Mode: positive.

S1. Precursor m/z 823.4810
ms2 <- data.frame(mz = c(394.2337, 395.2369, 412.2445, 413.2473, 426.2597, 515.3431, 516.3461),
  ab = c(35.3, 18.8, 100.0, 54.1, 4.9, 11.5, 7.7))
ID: Tentative composition C36H77N2O14P2+. This ion alone may not settle the call. (p = 0.87). RT = 275 s

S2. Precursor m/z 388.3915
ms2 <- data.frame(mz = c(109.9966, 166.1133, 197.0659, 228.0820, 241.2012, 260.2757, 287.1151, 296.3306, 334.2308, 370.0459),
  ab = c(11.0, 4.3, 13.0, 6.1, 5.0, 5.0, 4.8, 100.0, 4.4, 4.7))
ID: Likely N-Benzyldimethylstearyl ammonium, CCCCCCCCCCCCCCCCCC[N+](C)(C)Cc1ccccc1 or a close isomer (C27H50N, [M]+). This scan alone may not settle the call. (p = 0.78). RT = 281 s.
Peak assignments: 296.3306 = C20H42N+ loss of C7H8
Possible structures for C27H50N [M]+ (probability): N-Benzyldimethylstearyl ammonium, CCCCCCCCCCCCCCCCCC[N+](C)(C)Cc1ccccc1 (29%); something else (71%)

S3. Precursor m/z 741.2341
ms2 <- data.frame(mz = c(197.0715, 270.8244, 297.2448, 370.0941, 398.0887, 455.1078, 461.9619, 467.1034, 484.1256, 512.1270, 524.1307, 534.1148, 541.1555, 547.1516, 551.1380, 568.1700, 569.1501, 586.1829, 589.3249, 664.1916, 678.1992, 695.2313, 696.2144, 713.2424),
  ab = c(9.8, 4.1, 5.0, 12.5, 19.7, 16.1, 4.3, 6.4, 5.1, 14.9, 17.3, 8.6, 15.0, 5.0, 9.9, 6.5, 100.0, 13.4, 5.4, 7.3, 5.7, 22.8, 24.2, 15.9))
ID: Neutral losses: CO to 713.2424, CH3NO to 696.2144, CH2O2 to 695.2313. RT = 288 s

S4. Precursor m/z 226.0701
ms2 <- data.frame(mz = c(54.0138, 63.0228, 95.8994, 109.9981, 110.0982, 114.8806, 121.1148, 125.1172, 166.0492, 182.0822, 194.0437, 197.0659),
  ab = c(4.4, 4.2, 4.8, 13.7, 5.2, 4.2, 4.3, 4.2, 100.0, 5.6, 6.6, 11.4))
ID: Ranked ion formulas (unconfirmed): C10H12NO5+ 0.35. Neutral losses: C2H4O2 to 166.0492. RT = 326 s

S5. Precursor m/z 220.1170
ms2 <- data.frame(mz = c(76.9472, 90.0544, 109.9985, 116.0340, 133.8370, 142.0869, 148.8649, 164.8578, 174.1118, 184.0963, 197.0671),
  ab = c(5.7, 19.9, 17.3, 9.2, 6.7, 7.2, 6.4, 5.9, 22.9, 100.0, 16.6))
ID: Tentatively pantothenic acid, CC(C)(CO)C(O)C(=O)NCCC(=O)O (C9H17NO5, [M+H]+). (p = 0.56). RT = 351 s.
Peak assignments: 90.0544 = C3H8NO2+ loss of C6H10O3; 116.0340 = C4H6NO3+ loss of C5H12O2; 174.1118 = C8H16NO3+ loss of CH2O2; 184.0963 = C9H14NO3+ loss of 2 H2O
Possible structures for C9H17NO5 [M+H]+ (probability): pantothenic acid, CC(C)(CO)C(O)C(=O)NCCC(=O)O (56%); something else (44%)

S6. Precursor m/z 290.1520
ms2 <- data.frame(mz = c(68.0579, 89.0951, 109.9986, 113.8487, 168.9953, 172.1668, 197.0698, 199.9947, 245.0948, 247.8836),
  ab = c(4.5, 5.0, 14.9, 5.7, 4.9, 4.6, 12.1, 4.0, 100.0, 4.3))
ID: Ranked ion formulas (unconfirmed): C20H20NO+ 0.40; C12H24N3O3S+ 0.10. Neutral losses: C2H7N to 245.0948. Low-mass fragments fit 89.0951 C5H13O+. RT = 368 s

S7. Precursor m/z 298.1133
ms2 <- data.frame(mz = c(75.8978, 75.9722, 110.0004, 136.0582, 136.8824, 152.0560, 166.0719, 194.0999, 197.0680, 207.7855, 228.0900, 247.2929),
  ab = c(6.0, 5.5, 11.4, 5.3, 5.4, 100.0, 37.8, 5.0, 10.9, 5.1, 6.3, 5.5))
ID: Tentative composition C11H16N5O5+. (p = 0.62). RT = 439 s.
Peak assignments: 152.0560 = C5H6N5O+ loss of C6H10O4; 166.0719 = C6H8N5O+ loss of C5H8O4

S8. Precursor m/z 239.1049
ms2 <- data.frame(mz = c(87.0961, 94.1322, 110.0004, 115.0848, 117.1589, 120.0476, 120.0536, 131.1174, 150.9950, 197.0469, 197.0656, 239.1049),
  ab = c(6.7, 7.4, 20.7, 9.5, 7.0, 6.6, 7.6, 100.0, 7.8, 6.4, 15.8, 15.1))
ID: Tentatively 4-(2-Hydroxyethyl)-1-piperazineethanesulfonic acid, O=S(=O)(O)CCN1CCN(CCO)CC1 (C8H18N2O4S, [M+H]+). (p = 0.62). RT = 463 s.
Peak assignments: 120.0476 = C4H10NOS+ loss of C4H9NO3; 131.1174 = C6H15N2O+ loss of C2H4O3S; 239.1049 = C8H19N2O4S+ precursor
Possible structures for C8H18N2O4S [M+H]+ (probability): 4-(2-Hydroxyethyl)-1-piperazineethanesulfonic acid, O=S(=O)(O)CCN1CCN(CCO)CC1 (62%); something else (38%)

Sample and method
Species: Schizosaccharomyces pombe
MS platform: LTQ Orbitrap Classic (Thermo Scientific)
This injection: material: cell extract
Data set: MetaboLights MTBLS316 - GNPS Specific biomarkers for stochastic division patterns and starvation-induced quiescence under limited glucose levels in fission yeast
Repository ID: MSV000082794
